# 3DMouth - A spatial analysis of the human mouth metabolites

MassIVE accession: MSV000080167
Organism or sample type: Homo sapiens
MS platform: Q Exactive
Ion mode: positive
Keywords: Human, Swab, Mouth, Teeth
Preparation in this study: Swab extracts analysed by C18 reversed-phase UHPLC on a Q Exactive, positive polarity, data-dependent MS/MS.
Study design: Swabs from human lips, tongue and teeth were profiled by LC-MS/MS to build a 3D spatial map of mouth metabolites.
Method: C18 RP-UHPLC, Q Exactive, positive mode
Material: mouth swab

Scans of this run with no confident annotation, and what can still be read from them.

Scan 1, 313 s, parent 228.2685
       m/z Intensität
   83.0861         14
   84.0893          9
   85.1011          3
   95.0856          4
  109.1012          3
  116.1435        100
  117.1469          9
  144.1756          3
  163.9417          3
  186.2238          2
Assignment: Formula candidates: C15H34N+ (75% of fragment height). Assuming C15H34N+: peaks explained: 116.1435 C7H18N+, 83.0861 C6H11+.

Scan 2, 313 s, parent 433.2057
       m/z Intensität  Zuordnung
   83.0504          8   C5H7O+
   90.9779          2
  111.0442         16  C6H7O2+
  127.0766          3
  129.0562          2
  133.0662          3
  155.0701        100 C8H11O3+
  156.0754         10
  173.0672          3
  173.0831         22 C8H13O4+
  200.2402          9
  217.1105         19
  389.1863          9
  433.2060         26 C20H33O10+ precursor
Assignment: Tentatively 1,4,7,14,17,20-hexaoxacyclohexacosane-8,13,21,26-tetrone, O=C1CCCCC(=O)OCCOCCOC(=O)CCCCC(=O)OCCOCCO1 (C20H32O10, [M+H]+). Class: Carboxylic acids and derivatives. Estimated probability 0.65.
Structure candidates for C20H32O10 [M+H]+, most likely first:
- 1,4,7,14,17,20-hexaoxacyclohexacosane-8,13,21,26-tetrone, O=C1CCCCC(=O)OCCOCCOC(=O)CCCCC(=O)OCCOCCO1 0.65
- none of these 0.35

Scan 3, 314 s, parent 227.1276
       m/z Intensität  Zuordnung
   83.0860        100   C6H11+
   84.0893          8
  116.1435         19
Assignment: Ion formula probably C12H19O4+. May be an in-source fragment. Estimated probability 0.62.

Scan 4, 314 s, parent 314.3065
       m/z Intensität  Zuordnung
   81.0713          2
   83.0868          3   C6H11+
   87.9152          1
   89.0610          1
  122.0615          7
  128.1443          3  C8H18N+
  138.0566          7
  139.0864         14
  140.0724          7
  149.0610          2
  151.0881          2
  175.8750          2
  184.2080          3 C12H26N+
  198.2235          2 C13H28N+
  232.9305          5
  235.8784          1
  248.8800          1
  250.9418          3
  265.2534          1
  268.0971          2
  268.2995         38 C18H38N+
  269.3069          8
  308.9029          2
  314.3048        100 C19H40NO2+ precursor
Assignment: Likely formula C19H39NO2 ([M+H]+, ion C19H40NO2+). Class: Carboxylic acids and derivatives. A better scan would help confirm this. Estimated probability 0.80.
Structure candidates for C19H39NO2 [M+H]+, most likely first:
- CCCCCCCCCCCC(NCCCCCC)C(=O)O (in silico) 0.11
- none of these 0.89

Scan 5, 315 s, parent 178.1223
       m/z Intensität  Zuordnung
   88.0221          3
   91.0547         15    C7H7+
   95.0867          1
  119.0492         48   C8H7O+
  120.0540          5
  121.0662          2
  132.1030          2
  155.9745          4
  161.0728          2
  172.9543          1
  178.1224        100 C11H16NO+ precursor
Assignment: The ion is C11H16NO+. A better scan would help confirm this. Estimated probability 0.98.

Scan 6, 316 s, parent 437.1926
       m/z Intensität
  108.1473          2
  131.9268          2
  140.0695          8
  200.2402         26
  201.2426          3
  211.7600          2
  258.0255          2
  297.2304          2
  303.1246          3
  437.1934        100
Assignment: Ion formula probably C24H30NaO6+. A better scan would help confirm this.

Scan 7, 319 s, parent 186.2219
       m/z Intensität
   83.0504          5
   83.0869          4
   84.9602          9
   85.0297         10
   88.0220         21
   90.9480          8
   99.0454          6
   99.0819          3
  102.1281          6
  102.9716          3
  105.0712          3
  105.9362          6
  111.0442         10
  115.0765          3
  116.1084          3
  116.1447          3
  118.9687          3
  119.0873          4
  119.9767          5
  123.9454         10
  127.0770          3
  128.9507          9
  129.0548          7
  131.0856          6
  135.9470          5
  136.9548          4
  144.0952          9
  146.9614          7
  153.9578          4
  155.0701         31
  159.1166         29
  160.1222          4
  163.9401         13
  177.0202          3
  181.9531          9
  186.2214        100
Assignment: The ion is C12H28N+. May be an in-source fragment.

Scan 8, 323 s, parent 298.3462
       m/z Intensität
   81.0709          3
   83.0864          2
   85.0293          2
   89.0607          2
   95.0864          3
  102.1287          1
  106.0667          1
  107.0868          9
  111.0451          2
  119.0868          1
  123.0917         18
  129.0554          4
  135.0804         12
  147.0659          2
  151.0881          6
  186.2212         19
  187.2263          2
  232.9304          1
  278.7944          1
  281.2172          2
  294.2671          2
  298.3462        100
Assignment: Ion formula probably C20H44N+.

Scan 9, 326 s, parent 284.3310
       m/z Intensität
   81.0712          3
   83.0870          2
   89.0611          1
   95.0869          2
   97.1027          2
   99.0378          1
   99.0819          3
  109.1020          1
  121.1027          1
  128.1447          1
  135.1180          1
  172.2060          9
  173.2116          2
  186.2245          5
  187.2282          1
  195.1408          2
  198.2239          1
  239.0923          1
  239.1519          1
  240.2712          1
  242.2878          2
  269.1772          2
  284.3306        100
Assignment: Ion formula probably C19H42N+. A better scan would help confirm this.

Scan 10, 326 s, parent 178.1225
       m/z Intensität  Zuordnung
   88.0221          3
   91.0547         15    C7H7+
   95.0868          2   C7H11+
  119.0492         48   C8H7O+
  120.0542          5
  121.0663          3   C8H9O+
  137.0977          2  C9H13O+
  155.9767          4
  172.9543          2
  178.1224        100 C11H16NO+ precursor
Assignment: The ion is C11H16NO+. A better scan would help confirm this. Estimated probability 0.98.

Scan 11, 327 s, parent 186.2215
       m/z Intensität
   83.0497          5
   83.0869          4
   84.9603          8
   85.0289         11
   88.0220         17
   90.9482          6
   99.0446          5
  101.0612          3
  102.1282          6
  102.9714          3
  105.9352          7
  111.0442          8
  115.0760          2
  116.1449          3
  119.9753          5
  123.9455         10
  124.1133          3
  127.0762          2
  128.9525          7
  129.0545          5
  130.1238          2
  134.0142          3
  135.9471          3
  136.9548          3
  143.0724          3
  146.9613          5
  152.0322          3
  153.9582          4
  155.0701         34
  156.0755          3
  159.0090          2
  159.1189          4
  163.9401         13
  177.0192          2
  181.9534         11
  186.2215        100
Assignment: The ion is C12H28N+. May be an in-source fragment.

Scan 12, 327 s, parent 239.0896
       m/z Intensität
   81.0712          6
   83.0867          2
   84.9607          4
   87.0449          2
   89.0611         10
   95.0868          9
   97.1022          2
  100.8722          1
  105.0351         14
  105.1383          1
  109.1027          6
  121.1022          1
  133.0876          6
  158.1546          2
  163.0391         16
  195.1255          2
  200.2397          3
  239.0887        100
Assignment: Low-mass fragments fit 109.1027 C8H13+, 97.1022 C7H13+, 95.0868 C7H11+, 89.0611 C4H9O2+, 87.0449 C4H7O2+, 83.0867 C6H11+, 81.0712 C6H9+. Formula candidates: C12H15O5+ (76% of fragment height).

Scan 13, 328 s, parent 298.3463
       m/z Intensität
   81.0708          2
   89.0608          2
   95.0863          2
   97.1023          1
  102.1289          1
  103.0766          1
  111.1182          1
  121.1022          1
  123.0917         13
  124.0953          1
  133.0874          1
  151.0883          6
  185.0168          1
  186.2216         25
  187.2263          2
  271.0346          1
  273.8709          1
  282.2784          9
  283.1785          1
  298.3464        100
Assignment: The ion is C20H44N+. A better scan would help confirm this.

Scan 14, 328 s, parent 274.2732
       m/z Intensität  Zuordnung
   81.0709          2    C6H9+
   83.0865          2   C6H11+
   84.9608          2
   85.1023          2   C6H13+
   87.0449          1  C4H7O2+
   88.0770          6
  106.0878          7
  210.2245          7 C14H28N+
  228.2353          2 C14H30NO+
  232.9310          8
  250.9420          7
  256.2668          3 C16H34NO+
  274.2736        100 C16H36NO2+ precursor
Assignment: The ion is C16H36NO2+. A better scan would help confirm this. Estimated probability 0.92.

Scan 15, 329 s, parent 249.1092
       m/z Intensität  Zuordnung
   80.0601          2
   81.0707          3    C6H9+
   87.0447          3  C4H7O2+
   88.0156          2
   95.0867          4   C7H11+
  111.0452          8  C6H7O2+
  115.0767          5 C6H11O2+
  124.0889          3
  129.0556          3  C6H9O3+
  143.0714          4 C7H11O3+
  155.0717          3 C8H11O3+
  161.0826          9 C7H13O4+
  173.0821          8 C8H13O4+
  187.0982          3 C9H15O4+
  195.1019         23
  203.9408          5
  208.9456          3
  217.1092          3
  226.9568          9
  238.9423          2
  249.1093        100 C12H18NaO4+ precursor
Assignment: Ion formula probably C12H18NaO4+. A better scan would help confirm this. Estimated probability 0.84.
Structure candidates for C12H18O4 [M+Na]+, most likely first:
- diethyl 2-methylidenecyclopentane-1,1-dicarboxylate, C=C1CCCC1(C(=O)OCC)C(=O)OCC 0.10
- none of these 0.90

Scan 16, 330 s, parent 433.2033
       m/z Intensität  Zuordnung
   83.0503          8   C5H7O+
  111.0444         16  C6H7O2+
  119.0856         22   C9H11+
  120.0900          3
  127.0768          3
  129.0557          3
  135.0818          9  C9H11O+
  155.0700        100 C8H11O3+
  156.0736         13
  173.0806         23 C8H13O4+
  174.0871          2
  217.1102         21
  270.3186          3
  389.1870          9
  433.2060         31 C20H33O10+ precursor
Assignment: Tentatively 1,4,7,14,17,20-hexaoxacyclohexacosane-8,13,21,26-tetrone, O=C1CCCCC(=O)OCCOCCOC(=O)CCCCC(=O)OCCOCCO1 (C20H32O10, [M+H]+). Estimated probability 0.64.
Structure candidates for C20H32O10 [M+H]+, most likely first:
- 1,4,7,14,17,20-hexaoxacyclohexacosane-8,13,21,26-tetrone, O=C1CCCCC(=O)OCCOCCOC(=O)CCCCC(=O)OCCOCCO1 0.64
- none of these 0.36
